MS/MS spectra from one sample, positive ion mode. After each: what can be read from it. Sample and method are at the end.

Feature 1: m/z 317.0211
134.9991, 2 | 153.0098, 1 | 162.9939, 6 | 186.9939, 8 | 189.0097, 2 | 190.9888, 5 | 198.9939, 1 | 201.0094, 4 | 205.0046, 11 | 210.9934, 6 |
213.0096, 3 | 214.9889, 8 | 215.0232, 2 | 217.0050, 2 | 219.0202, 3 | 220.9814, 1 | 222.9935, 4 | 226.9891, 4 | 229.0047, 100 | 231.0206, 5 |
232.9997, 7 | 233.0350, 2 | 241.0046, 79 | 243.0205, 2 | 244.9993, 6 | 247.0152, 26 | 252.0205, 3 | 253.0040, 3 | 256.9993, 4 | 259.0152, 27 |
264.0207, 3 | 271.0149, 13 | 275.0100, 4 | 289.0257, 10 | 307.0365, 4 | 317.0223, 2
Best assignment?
Reads as metal adduct ion. It comes off at 0.3 min.

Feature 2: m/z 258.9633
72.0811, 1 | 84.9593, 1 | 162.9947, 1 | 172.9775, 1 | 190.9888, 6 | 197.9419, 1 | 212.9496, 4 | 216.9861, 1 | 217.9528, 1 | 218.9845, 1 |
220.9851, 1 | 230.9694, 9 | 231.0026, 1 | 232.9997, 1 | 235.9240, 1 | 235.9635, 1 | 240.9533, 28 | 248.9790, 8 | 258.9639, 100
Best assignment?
Reads as inorganic or metal-containing ion. It comes off at 0.2 min.

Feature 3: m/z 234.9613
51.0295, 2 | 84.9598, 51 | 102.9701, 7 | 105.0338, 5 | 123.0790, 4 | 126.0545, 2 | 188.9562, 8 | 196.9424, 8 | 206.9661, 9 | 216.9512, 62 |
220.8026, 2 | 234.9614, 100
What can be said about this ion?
Reads as inorganic or metal-containing ion. It comes off at 0.2 min.

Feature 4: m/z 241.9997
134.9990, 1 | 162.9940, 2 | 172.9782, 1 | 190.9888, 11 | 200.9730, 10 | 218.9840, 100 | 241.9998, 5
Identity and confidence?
Reads as inorganic or metal-containing ion. It comes off at 0.3 min.

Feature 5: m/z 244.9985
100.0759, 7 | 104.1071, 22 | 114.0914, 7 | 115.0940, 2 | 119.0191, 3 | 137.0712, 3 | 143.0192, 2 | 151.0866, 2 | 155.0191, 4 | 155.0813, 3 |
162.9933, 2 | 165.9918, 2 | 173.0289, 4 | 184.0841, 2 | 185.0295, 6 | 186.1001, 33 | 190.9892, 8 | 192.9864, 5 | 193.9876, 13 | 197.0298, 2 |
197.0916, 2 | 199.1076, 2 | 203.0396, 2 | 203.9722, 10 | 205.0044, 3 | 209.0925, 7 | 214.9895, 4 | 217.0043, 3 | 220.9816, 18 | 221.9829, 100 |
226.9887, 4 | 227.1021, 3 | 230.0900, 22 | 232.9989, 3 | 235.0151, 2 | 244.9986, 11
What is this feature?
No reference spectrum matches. Formula: undetermined. It comes off at 0.3 min.

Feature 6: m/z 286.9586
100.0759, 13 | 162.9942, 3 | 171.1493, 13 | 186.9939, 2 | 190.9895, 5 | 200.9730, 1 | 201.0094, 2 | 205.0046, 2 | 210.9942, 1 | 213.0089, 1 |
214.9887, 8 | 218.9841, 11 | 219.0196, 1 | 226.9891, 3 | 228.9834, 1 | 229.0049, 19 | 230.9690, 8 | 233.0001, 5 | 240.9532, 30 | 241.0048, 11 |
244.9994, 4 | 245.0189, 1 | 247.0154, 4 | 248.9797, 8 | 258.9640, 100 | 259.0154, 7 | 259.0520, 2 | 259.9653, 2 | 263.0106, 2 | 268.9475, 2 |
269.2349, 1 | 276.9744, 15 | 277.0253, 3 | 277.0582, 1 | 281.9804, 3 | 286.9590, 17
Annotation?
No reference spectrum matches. Formula: undetermined. Mass differences fit CO to 258.9640, CH2O2 to 240.9532. It comes off at 0.3 min.

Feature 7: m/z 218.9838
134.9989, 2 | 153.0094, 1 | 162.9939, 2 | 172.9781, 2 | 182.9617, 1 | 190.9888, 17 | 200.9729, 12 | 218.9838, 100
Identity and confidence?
Reads as inorganic or metal-containing ion. A better scan would help confirm this. It comes off at 0.2 min.

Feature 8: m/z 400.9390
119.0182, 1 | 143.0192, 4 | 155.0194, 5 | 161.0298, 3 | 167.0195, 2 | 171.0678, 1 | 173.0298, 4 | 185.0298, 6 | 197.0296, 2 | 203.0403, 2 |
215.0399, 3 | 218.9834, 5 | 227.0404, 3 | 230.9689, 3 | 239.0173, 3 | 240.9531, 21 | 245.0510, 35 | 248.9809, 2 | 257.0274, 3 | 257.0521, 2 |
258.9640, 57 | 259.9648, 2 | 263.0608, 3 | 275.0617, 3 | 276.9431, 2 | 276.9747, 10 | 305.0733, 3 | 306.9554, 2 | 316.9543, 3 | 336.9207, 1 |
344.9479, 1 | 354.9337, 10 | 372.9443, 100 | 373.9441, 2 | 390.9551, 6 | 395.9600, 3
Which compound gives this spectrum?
Reads as inorganic or metal-containing ion. A better scan would help confirm this. It comes off at 0.3 min.

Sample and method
Sample origin: Homo sapiens
Mass spectrometer: Q Exactive
Material: feces swab
Method: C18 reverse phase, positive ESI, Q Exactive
Treatment: bacteriophage therapy with antibiotics
Clinical group: Staphylococcus aureus device infection
Extract: ethanol-water (9:1)
Time: day 5
Data set: Bacteriophage
Accession: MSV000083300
